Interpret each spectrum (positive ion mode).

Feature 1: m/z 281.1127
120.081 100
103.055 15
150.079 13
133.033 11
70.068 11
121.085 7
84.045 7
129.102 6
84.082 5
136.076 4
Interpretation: Assigned ions: 103.055 C8H7+, 84.045 C4H6NO+. C13H17N2O5+; most likely C13H16N2O5 as [M+H]+. No structure assigned. Likely class: Carboxylic acids and derivatives. Elutes at 1.3 min.
Structure candidates for C13H16N2O5 [M+H]+, most likely first: H-phe-asp-oh, NC(Cc1ccccc1)C(=O)NC(CC(=O)O)C(=O)O 46%; not listed 54%

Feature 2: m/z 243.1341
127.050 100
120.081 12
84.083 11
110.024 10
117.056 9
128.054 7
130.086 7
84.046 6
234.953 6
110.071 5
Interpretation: Best ion formula, uncertain: C11H19N2O4+. The call may need more than this one scan. Elutes at 1.8 min.

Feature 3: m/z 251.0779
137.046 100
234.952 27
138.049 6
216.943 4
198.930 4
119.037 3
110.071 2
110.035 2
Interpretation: Best ion formula, uncertain: C10H11N4O4+. Elutes at 2.0 min.
Structure candidates, most likely first: O=c1[nH]cnc2c1ncn2C1C=C(O)C(CO)O1 as [M+H]+ (in silico) 10%; Inosine, O=c1nc[nH]c2c1ncn2C1OC(CO)C(O)C1O as [M+H-H2O]+ 7%; O=c1[nH]cnc2c1ncn2C1OC(CO)=CC1O as [M+H]+ 7%; not listed 76%

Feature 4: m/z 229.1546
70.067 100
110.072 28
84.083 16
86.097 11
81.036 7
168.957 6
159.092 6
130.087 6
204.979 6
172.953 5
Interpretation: C11H21N2O3+; most likely C11H20N2O3 as [M+H]+. No structure assigned. Much of the strong signal is not assigned to this ion. Elutes at 2.3 min.

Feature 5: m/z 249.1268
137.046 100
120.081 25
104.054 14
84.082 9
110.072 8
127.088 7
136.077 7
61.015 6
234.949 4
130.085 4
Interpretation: Best ion formula, uncertain: C10H21N2O3S+. The call may need more than this one scan. Much of the strong signal is not assigned to this ion. Elutes at 2.3 min.

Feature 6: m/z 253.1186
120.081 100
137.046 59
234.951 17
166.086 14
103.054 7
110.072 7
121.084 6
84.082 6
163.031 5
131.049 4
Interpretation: Tentatively Ser-phe, NC(CO)C(=O)NC(Cc1ccccc1)C(=O)O or a related isomer (C12H16N2O4, [M+H]+). Likely class: Carboxylic acids and derivatives. Elutes at 2.3 min.
Structure candidates for C12H16N2O4 [M+H]+, most likely first: Ser-phe, NC(CO)C(=O)NC(Cc1ccccc1)C(=O)O 35%; not listed 65%

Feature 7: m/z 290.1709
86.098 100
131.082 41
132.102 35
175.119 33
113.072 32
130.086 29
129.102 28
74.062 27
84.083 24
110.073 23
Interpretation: Ion formula C12H24N3O5+; adduct and structure open. Elutes at 2.3 min.
Structure candidates for C12H23N3O5 [M+H]+, most likely first: Thr-Gly-Ile, CCC(C)C(NC(=O)CNC(=O)C(N)C(C)O)C(=O)O 19%; Ala-Ser-Ile, CCC(C)C(NC(=O)C(CO)NC(=O)C(C)N)C(=O)O 9%; Thr-Gly-Leu, CC(C)CC(NC(=O)CNC(=O)C(N)C(C)O)C(=O)O 6%; Ser-Ala-Ile, CCC(C)C(NC(=O)C(C)NC(=O)C(N)CO)C(=O)O 6%; Gly-Thr-Ile, CCC(C)C(NC(=O)C(NC(=O)CN)C(C)O)C(=O)O 4%; not listed 56%

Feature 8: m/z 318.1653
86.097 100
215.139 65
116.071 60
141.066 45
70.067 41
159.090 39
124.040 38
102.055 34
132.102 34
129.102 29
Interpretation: Best ion formula, uncertain: C13H24N3O6+. A better scan would help confirm this. Elutes at 2.4 min.
Structure candidates for C13H23N3O6 [M+H]+, most likely first: Gly-Glu-Leu, CC(C)CC(NC(=O)C(CCC(=O)O)NC(=O)CN)C(=O)O 7%; Gly-Glu-Ile, CCC(C)C(NC(=O)C(CCC(=O)O)NC(=O)CN)C(=O)O 5%; not listed 88%

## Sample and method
Species: Mus musculus
Acquired on: maXis
Preparation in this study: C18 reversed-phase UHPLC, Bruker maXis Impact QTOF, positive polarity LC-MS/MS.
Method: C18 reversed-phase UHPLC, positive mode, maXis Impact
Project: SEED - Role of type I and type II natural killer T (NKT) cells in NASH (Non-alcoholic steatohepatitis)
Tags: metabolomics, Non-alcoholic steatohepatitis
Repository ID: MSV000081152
